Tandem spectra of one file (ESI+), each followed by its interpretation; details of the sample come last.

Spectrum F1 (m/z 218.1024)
{"msms": {"41.0378": [64, "C3H5+"], "41.0609": 3, "46.0269": 6, "57.0693": [100, "C4H9+"], "63.0205": 3, "68.9638": 16, "68.9966": [13, "C3HO2+"], "72.0810": [23, "C4H10N+"], "74.0223": 28, "82.9799": 10, "89.0385": [18, "C7H5+"], "89.0562": 2, "91.0542": [16, "C7H7+"], "112.9896": 18, "118.9196": 6, "145.0897": 5}}
-> Likely formula C9H15NO5 ([M+H]+, ion C9H16NO5+). A better scan would help confirm this. Observed at 1.0 min.

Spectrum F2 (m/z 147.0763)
{"msms": {"41.0380": [23, "C3H5+"], "44.0121": [7, "CH2NO+"], "56.0490": [100, "C3H6N+ loss of C2H5NO3"], "56.9333": 3, "57.0525": 8, "68.0449": 4, "77.0372": 7, "84.0444": [26, "C4H6NO+ loss of CH5NO2"], "91.0523": 7, "118.0596": 3}}
-> [M+H]+ of C5H10N2O3, probably Glutamine, NC(=O)CCC(N)C(=O)O. Likely class: Carboxylic acids and derivatives. Observed at 0.6 min.
Structure candidates for C5H10N2O3 [M+H]+, most likely first: Glutamine, NC(=O)CCC(N)C(=O)O: 0.87 | something else: 0.13

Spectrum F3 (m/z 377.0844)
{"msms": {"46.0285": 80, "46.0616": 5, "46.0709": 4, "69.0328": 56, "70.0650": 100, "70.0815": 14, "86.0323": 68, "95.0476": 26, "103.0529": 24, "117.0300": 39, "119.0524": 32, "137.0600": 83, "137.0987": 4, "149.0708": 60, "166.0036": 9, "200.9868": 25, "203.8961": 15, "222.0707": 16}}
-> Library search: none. No confident formula. Small ions: 137.0600 C8H9O2+, 70.0650 C4H8N+. Observed at 0.9 min.

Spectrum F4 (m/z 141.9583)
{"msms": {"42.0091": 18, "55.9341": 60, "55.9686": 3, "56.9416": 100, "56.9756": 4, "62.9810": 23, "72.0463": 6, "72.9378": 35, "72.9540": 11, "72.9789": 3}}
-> Likely inorganic or metal-containing ion. Observed at 0.3 min.

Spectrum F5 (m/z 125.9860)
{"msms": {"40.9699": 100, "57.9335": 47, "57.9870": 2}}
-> Likely inorganic or metal-containing ion. Observed at 0.3 min.

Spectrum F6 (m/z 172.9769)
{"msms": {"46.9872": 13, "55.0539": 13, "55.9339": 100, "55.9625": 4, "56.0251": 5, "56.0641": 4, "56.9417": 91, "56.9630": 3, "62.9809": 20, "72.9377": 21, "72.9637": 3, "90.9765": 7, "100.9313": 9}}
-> Likely inorganic or metal-containing ion. Observed at 0.4 min.

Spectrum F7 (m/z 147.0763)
{"msms": {"41.0383": [15, "C3H5+"], "44.0127": 2, "55.0162": 2, "56.0489": [100, "C3H6N+ loss of C2H5NO3"], "56.0769": 4, "84.0444": [35, "C4H6NO+ loss of CH5NO2"]}}
-> [M+H]+ of C5H10N2O3, probably Glutamine, NC(=O)CCC(N)C(=O)O. Observed at 0.5 min.
Structure candidates for C5H10N2O3 [M+H]+, most likely first: Glutamine, NC(=O)CCC(N)C(=O)O: 0.88 | something else: 0.12

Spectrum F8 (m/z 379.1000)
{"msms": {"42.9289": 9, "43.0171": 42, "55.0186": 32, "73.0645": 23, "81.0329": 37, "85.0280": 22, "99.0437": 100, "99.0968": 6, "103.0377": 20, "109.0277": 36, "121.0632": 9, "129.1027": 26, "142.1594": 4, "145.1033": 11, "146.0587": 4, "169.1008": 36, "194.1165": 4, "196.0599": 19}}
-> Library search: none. Candidate ion formulas, none certain: C14H15N6O7+ (score 0.20, explains 83%). Small ions: 169.1008 C13H13+, 129.1027 C6H13N2O+, 85.0280 C4H5O2+, 55.0186 C3H3O+, 43.0171 C2H3O+. Observed at 0.8 min.

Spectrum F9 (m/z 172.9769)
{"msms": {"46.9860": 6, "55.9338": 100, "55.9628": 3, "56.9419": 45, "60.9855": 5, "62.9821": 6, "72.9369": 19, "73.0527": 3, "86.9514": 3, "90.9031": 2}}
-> Likely inorganic or metal-containing ion. Observed at 0.3 min.

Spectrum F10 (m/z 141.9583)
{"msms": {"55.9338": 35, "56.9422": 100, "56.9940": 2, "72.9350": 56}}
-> Likely inorganic or metal-containing ion. Observed at 0.4 min.

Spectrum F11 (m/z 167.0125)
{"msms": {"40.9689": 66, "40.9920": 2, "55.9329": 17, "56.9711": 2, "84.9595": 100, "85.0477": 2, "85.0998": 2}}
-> Likely inorganic or metal-containing ion. A better scan would help confirm this. Observed at 0.4 min.

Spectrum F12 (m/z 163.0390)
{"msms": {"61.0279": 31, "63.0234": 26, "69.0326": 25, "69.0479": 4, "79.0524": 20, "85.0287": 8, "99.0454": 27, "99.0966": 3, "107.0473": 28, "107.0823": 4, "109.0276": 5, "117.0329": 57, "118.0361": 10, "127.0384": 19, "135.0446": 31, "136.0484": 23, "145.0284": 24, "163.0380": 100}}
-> Likely formula C9H6O3 ([M+H]+, ion C9H7O3+). Observed at 0.9 min.

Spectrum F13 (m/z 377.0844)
{"msms": {"65.9301": 6, "67.0532": [100, "C5H7+"], "67.0796": 5, "109.0279": [13, "C6H5O2+"], "112.9897": 60, "119.9927": 49, "123.1263": 6, "145.0287": [68, "C9H5O2+"], "145.0531": 8, "149.0267": 45, "163.0393": [33, "C9H7O3+"], "163.0893": 65, "163.1214": 7, "163.1435": 5, "181.0531": 7, "181.1098": 7, "215.0470": 38, "217.0818": [8, "C11H14NaO3+"]}}
-> Likely formula C16H18O9 ([M+Na]+, ion C16H18NaO9+). A better scan would help confirm this. Observed at 0.9 min.
Structure candidates for C16H18O9 [M+Na]+, most likely first: Chlorogenic Acid, O=C(C=Cc1ccc(O)c(O)c1)OC1CC(O)(C(=O)O)CC(O)C1O: 0.06 | 1-Caffeoylquinic acid, O=C(C=Cc1ccc(O)c(O)c1)OC1(C(=O)O)CC(O)C(O)C(O)C1: 0.04 | Cryptochlorogenic acid, O=C(C=Cc1ccc(O)c(O)c1)OC1C(O)CC(O)(C(=O)O)CC1O: 0.03 | something else: 0.87

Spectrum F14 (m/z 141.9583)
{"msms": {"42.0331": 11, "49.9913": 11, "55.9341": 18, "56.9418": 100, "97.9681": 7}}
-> Likely inorganic or metal-containing ion. Observed at 0.4 min.

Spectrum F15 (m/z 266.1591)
{"msms": {"59.0495": 2, "60.0802": 2, "69.0332": [2, "C4H5O+"], "71.0117": [2, "C3H3O2+"], "73.0271": 2, "87.0434": [11, "C4H7O2+"], "99.0419": 2, "104.1065": [50, "C5H14NO+"], "105.1109": 2, "109.9627": 3, "127.0385": [3, "C6H7O3+"], "139.9745": 3, "140.9702": 3, "155.9677": 2, "182.9615": 3, "183.9632": 11, "184.9616": 9, "266.1594": [100, "C11H24NO6+ (precursor)"]}}
-> Likely formula C11H24NO6 ([M]+, ion C11H24NO6+). Likely class: Organooxygen compounds. A better scan would help confirm this. Observed at 0.4 min.
Structure candidates for C11H24NO6 [M]+, most likely first: C[N+](C)(C)CCOC1OC(CO)C(O)C(O)C1O: 0.44 | C[N+](C)(C)CCOC1(CO)OC(CO)C(O)C1O (in silico): 0.05 | something else: 0.51

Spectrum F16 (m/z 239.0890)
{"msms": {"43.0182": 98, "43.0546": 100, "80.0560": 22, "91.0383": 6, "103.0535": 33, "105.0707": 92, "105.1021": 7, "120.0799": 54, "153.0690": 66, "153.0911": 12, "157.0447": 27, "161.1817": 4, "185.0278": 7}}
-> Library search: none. No confident formula. Small ions: 120.0799 C8H10N+, 105.1021 C4H13N2O+, 103.0535 C8H7+, 91.0383 C3H7O3+, 43.0546 C3H7+, 43.0182 C2H3O+. Observed at 0.8 min.

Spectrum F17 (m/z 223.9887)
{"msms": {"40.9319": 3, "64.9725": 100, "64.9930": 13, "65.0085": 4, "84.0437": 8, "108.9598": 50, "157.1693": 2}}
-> Likely inorganic or metal-containing ion. Observed at 0.4 min.

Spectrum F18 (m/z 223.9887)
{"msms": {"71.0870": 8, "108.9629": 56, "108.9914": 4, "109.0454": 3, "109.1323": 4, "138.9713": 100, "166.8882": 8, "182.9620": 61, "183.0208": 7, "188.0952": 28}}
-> Likely inorganic or metal-containing ion. Observed at 0.4 min.

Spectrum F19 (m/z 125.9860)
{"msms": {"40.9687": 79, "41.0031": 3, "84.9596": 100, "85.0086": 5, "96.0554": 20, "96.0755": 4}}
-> Likely inorganic or metal-containing ion. A better scan would help confirm this. Observed at 0.4 min.

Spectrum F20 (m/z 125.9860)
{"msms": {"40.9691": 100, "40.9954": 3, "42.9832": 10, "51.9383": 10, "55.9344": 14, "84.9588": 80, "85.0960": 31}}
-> Likely inorganic or metal-containing ion. Observed at 0.3 min.

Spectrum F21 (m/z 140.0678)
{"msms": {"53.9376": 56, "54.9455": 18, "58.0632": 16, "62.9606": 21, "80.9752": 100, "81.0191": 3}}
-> Likely inorganic or metal-containing ion. A better scan would help confirm this. Observed at 0.4 min.

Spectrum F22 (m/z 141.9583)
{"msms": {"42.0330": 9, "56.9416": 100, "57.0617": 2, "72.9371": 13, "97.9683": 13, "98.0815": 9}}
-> Likely inorganic or metal-containing ion. Observed at 0.3 min.

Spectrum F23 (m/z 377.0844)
{"msms": {"114.0525": 2, "127.0380": [3, "C6H7O3+"], "179.0305": [3, "C7H8NaO4+"], "183.1248": 2, "197.0428": 9, "203.0303": [1, "C9H8NaO4+"], "213.0883": [2, "C12H14NaO2+"], "215.0285": 3, "215.0517": [18, "C7H12NaO6+"], "216.9757": 3, "265.0588": 2, "279.0557": 2, "312.0802": 2, "312.6689": 1, "331.0717": 1, "359.0722": [13, "C16H16NaO8+ loss of H2O"], "360.0808": [3, "C16H17NaO8+•"], "377.0844": [100, "C16H18NaO9+ (precursor)"]}}
-> Tentatively Chlorogenic Acid, O=C(C=Cc1ccc(O)c(O)c1)OC1CC(O)(C(=O)O)CC(O)C1O or a related isomer (C16H18O9, [M+Na]+). Observed at 0.9 min.
Structure candidates for C16H18O9 [M+Na]+, most likely first: Chlorogenic Acid, O=C(C=Cc1ccc(O)c(O)c1)OC1CC(O)(C(=O)O)CC(O)C1O: 0.21 | 1-Caffeoylquinic acid, O=C(C=Cc1ccc(O)c(O)c1)OC1(C(=O)O)CC(O)C(O)C(O)C1: 0.07 | O=C(C=Cc1ccc(O)c(O)c1)OC1CC(O)C(C(=O)O)C(O)C1O: 0.04 | O=C(C=Cc1ccc(O)c(O)c1)OC1(O)CC(O)C(O)C(C(=O)O)C1: 0.03 | Cryptochlorogenic acid, O=C(C=Cc1ccc(O)c(O)c1)OC1C(O)CC(O)(C(=O)O)CC1O: 0.03 | something else: 0.62

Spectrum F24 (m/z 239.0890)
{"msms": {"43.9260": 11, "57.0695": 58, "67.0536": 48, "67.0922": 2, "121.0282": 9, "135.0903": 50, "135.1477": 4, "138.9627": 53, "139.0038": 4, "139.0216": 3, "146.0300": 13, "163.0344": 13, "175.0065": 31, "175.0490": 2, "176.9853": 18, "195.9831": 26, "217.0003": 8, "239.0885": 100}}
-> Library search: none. No confident formula. Small ions: 67.0536 C5H7+, 57.0695 C4H9+. Observed at 0.9 min.

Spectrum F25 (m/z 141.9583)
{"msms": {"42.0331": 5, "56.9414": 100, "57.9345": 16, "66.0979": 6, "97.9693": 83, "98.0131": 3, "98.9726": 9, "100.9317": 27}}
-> Likely inorganic or metal-containing ion. Observed at 0.3 min.

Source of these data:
Organism: Thapsia garganica
Preparation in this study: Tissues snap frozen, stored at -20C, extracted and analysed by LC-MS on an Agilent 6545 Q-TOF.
Data set: Thapsia Chemical Defense
